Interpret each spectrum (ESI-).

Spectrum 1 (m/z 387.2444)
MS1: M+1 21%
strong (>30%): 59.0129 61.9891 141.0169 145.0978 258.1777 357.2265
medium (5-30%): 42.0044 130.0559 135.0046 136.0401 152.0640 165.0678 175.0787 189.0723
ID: Low-mass fragments fit 145.0978 C6H13N2O2-, 59.0129 C2H3O2-. Retention time: 5.5 min.

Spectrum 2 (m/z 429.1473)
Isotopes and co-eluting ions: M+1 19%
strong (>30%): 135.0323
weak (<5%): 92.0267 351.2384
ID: Ranked ion formulas (unconfirmed): C18H25N2O10-, score 0.10; C25H22ClN4O-, score 0.09. Retention time: 5.5 min.

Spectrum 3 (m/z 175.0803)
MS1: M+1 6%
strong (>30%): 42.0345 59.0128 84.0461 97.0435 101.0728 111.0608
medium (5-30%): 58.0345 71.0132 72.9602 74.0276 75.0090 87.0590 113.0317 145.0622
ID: Low-mass fragments fit 101.0728 C4H9N2O-, 71.0132 C3H3O2-, 59.0128 C2H3O2-. Retention time: 5.5 min.

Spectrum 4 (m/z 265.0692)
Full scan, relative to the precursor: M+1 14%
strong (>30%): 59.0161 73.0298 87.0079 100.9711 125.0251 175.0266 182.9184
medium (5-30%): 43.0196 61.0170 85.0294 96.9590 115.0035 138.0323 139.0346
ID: Low-mass fragments fit 115.0035 C4H3O4-, 87.0079 C3H3O3-, 73.0298 C3H5O2-, 43.0196 C2H3O-. Retention time: 5.5 min.

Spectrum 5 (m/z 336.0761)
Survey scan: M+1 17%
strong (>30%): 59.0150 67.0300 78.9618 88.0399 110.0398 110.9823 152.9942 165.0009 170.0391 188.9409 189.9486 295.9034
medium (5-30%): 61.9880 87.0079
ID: Low-mass fragments fit 88.0399 C3H6NO2-, 87.0079 C3H3O3-, 67.0300 C3H3N2-, 59.0150 C2H3O2-. Retention time: 5.5 min.

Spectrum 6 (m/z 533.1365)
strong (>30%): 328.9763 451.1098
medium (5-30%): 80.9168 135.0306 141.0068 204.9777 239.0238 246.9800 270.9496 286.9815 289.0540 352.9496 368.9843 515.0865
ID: Ranked ion formulas (unconfirmed): C22H31O11P2-, score 0.21. The spectrum may be mixed. Retention time: 5.5 min.

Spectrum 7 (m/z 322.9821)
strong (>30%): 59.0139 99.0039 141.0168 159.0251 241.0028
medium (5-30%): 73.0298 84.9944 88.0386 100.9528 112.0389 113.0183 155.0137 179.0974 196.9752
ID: Low-mass fragments fit 73.0298 C3H5O2-, 59.0139 C2H3O2-. Retention time: 5.5 min.

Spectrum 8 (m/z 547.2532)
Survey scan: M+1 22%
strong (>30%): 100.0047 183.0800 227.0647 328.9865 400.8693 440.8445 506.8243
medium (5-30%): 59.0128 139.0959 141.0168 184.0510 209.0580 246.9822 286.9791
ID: Low-mass fragments fit 100.0047 C3H2NO3-, 59.0128 C2H3O2-. Retention time: 5.5 min.

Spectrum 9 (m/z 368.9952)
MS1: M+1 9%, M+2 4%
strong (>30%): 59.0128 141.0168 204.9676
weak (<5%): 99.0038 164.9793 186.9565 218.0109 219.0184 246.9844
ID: Reads as inorganic or metal-containing ion. Confidence 0.80. Retention time: 5.5 min.

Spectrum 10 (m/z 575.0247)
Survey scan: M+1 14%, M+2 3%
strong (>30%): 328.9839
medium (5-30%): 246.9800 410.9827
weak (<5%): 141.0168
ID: Reads as inorganic or metal-containing ion. Confidence 0.80. Retention time: 5.5 min.

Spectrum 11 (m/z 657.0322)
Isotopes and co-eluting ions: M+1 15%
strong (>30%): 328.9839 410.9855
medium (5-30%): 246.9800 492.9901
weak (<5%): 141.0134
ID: Reads as inorganic or metal-containing ion. Confidence 0.80. Retention time: 5.5 min.

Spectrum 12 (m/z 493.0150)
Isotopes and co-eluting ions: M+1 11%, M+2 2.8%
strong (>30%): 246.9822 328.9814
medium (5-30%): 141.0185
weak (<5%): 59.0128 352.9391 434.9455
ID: Reads as inorganic or metal-containing ion. Confidence 0.80. Retention time: 5.5 min.

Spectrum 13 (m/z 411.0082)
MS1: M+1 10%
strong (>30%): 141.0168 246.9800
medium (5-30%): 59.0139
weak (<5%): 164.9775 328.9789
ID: Low-mass fragments fit 59.0139 C2H3O2-. Ranked ion formulas (unconfirmed): C10H13N4O10P2-, score 0.45. Retention time: 5.5 min.

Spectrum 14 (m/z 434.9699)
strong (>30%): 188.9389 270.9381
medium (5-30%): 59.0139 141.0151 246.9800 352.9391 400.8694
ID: Reads as inorganic or metal-containing ion. Confidence 0.80. Retention time: 5.5 min.

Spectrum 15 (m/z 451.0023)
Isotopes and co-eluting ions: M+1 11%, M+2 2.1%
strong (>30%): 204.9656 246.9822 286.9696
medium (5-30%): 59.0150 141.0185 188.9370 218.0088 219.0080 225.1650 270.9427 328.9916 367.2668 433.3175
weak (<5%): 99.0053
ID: Neutral losses: C6H12O6 to 270.9427. Low-mass fragments fit 59.0150 C2H3O2-. Retention time: 5.5 min.

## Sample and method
Species: Haliotis discus hannai
Mass spectrometer: ABI Sciex 5600 TripleTOF
Sample: method: negative ion mode, HILIC; material: hepatopancreas; acclimation: 30 °C for 62 days; treatment: 31 °C acute heat for 3 hours; chromatography: HILIC; Acquity UPLC BEH Amide (100 x 2.1mm, 1.7µm); heat exposure: group H exposure to 31°C for 3hours
Dataset: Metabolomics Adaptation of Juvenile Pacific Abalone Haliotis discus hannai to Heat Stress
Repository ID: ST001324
